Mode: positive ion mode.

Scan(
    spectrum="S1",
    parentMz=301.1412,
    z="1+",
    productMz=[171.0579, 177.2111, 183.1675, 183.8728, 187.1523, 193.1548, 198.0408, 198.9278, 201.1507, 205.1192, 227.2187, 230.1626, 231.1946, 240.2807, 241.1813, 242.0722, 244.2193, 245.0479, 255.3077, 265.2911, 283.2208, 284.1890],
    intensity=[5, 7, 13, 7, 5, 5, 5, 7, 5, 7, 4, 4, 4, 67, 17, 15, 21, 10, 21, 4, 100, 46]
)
Best ion formula, uncertain: C16H22NaO4+. Another ion of the same compound would help confirm this. Retention time: 4980 s.

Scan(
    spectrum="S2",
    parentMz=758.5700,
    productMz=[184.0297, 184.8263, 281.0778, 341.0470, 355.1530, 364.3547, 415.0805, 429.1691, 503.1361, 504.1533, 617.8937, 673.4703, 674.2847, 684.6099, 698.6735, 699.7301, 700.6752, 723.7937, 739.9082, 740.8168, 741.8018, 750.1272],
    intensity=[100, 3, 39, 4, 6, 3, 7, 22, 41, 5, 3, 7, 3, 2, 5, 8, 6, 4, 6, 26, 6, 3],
    label=["", "", "C10H18O7P+", "", "", "", "", "", "", "", "", "", "", "", "", "", "", "", "", "", "", ""]
)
Tentatively the lipid PC 34:2 (C42H80NO8P, [M+H]+). Retention time: 4998 s.

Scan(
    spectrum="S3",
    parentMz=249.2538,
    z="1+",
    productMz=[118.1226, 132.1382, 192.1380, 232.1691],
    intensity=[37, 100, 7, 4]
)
By mass alone: 132.1382 C7H18NO+, 118.1226 C6H16NO+. Retention time: 4986 s.

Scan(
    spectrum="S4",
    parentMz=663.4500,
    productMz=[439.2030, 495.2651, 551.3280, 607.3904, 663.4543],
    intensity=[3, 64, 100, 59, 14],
    label=["", "C30H40O4P+ loss of C12H24", "C34H48O4P+ loss of C8H16", "C38H56O4P+ loss of C4H8", "C42H64O4P+ precursor"]
)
[M+H]+ of C42H63O4P, probably Tris(2,4-di-tert-butylphenyl)phosphate, CC(C)(C)c1ccc(OP(=O)(Oc2ccc(C(C)(C)C)cc2C(C)(C)C)Oc2ccc(C(C)(C)C)cc2C(C)(C)C)c(C(C)(C)C)c1. Class: Organic phosphoric acids and derivatives. Retention time: 5003 s.
Possible structures for C42H63O4P [M+H]+ (probability): Tris(2,4-di-tert-butylphenyl)phosphate, CC(C)(C)c1ccc(OP(=O)(Oc2ccc(C(C)(C)C)cc2C(C)(C)C)Oc2ccc(C(C)(C)C)cc2C(C)(C)C)c(C(C)(C)C)c1, p=0.80 | tris(3,5-ditert-butylphenyl) phosphate, CC(C)(C)c1cc(OP(=O)(Oc2cc(C(C)(C)C)cc(C(C)(C)C)c2)Oc2cc(C(C)(C)C)cc(C(C)(C)C)c2)cc(C(C)(C)C)c1, p=0.04 | not listed, p=0.16

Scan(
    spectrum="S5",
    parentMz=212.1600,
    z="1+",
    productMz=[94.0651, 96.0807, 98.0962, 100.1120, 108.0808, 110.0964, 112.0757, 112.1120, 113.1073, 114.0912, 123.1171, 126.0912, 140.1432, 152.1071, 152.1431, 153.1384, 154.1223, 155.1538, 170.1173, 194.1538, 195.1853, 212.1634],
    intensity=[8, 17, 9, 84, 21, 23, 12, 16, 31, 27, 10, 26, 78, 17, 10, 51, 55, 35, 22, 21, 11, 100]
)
Unknown. Retention time: 4989 s.

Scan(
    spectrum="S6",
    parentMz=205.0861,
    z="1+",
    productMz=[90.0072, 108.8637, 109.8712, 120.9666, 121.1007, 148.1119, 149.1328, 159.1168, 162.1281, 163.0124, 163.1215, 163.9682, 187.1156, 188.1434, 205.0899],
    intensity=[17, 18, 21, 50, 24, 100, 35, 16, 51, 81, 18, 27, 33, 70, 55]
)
Unassigned. Retention time: 4985 s.

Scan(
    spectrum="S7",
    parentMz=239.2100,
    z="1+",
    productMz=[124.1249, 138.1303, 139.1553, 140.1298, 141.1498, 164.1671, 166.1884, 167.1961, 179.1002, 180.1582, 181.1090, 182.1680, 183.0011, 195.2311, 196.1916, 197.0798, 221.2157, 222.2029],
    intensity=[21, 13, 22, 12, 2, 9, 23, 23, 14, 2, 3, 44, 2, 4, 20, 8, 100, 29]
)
The ion is C14H27N2O+. A better scan would help confirm this. Much of the strong signal is not assigned to this ion. Retention time: 5000 s.

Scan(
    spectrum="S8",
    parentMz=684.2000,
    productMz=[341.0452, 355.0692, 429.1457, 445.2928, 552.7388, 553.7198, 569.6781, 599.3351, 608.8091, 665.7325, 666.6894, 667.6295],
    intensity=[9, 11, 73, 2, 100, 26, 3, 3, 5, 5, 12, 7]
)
Reads as siloxane background ion. A better scan would help confirm this. Retention time: 4989 s.

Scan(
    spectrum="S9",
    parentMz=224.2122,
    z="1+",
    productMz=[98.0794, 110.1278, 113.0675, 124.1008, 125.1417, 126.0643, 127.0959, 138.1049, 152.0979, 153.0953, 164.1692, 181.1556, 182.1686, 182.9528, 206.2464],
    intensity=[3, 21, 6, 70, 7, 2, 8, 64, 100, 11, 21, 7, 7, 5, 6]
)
The ion is C13H26N3+. A better scan would help confirm this. Much of the strong signal is not assigned to this ion. Retention time: 5001 s.

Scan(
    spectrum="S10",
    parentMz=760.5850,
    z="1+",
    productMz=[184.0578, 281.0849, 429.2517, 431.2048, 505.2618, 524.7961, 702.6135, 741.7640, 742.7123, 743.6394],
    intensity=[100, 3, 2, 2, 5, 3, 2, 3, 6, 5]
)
Best ion formula, uncertain: C42H83NO8P+. Retention time: 4996 s.

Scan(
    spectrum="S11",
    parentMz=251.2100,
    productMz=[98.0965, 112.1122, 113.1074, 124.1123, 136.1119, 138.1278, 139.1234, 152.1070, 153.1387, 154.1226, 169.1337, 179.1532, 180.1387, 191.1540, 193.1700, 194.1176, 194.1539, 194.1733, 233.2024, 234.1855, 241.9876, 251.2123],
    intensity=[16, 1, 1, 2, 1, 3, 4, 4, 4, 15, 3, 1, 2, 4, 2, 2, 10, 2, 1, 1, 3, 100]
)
Ranked ion formulas (unconfirmed): C15H27N2O+ (88% of fragment height). If right, neutral C15H26N2O, [M+H]+. Assuming C15H27N2O+: main product ions: 234.1855 C15H24NO+, 233.2024 C15H25N2+, 194.1539 C12H20NO+, 193.1700 C12H21N2+, 191.1540 C12H19N2+, 180.1387 C11H18NO+, 179.1532 C11H19N2+, 169.1337 C9H17N2O+, 154.1226 C9H16NO+, 153.1387 C9H17N2+, 152.1070 C9H14NO+, 139.1234 C8H15N2+, 138.1278 C9H16N+, 136.1119 C9H14N+, 124.1123 C8H14N+, 113.1074 C6H13N2+, 112.1122 C7H14N+, 98.0965 C6H12N+. Retention time: 4973 s.

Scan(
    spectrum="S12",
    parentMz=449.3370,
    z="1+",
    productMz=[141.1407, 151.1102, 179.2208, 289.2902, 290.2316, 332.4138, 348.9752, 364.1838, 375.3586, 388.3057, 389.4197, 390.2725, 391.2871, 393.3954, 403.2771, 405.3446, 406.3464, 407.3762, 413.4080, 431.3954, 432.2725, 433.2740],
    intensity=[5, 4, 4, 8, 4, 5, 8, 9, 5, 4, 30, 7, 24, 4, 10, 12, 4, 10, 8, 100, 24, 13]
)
Best ion formula, uncertain: C26H45N2O4+. A better scan would help confirm this. Much of the strong signal is not assigned to this ion. Retention time: 4992 s.

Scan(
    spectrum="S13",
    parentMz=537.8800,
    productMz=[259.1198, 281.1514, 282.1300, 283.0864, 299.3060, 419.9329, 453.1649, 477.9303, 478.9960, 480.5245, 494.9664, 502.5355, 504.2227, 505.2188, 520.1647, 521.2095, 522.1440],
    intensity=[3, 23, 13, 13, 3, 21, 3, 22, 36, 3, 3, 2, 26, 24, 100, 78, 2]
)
Reads as inorganic or metal-containing ion. A better scan would help confirm this. Retention time: 4983 s.

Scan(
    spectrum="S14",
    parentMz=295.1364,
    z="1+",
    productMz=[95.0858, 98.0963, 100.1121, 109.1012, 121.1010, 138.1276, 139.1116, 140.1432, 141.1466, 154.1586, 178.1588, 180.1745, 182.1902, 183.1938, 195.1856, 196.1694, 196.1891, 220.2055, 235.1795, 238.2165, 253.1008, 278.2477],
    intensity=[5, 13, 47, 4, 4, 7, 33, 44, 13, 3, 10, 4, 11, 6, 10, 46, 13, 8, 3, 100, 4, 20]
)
By mass alone: 100.1121 C6H14N+, 98.0963 C6H12N+, 95.0858 C7H11+. Retention time: 4996 s.

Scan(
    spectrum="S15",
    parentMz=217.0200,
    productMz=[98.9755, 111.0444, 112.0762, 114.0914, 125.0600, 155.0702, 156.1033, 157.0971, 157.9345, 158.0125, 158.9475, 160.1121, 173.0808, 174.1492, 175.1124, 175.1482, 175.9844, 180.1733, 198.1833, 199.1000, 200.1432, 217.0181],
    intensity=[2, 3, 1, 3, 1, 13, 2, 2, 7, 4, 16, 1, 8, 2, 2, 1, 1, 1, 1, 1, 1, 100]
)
Unassigned. Retention time: 4983 s.

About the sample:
Organism: Homo sapiens
Acquired on: LTQ Orbitrap Velos
Material: primary human airway epithelial cells
Treatment: icMERS-CoV infection
Method: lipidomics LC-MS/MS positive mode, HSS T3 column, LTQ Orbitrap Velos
Time: 0 h
Dataset: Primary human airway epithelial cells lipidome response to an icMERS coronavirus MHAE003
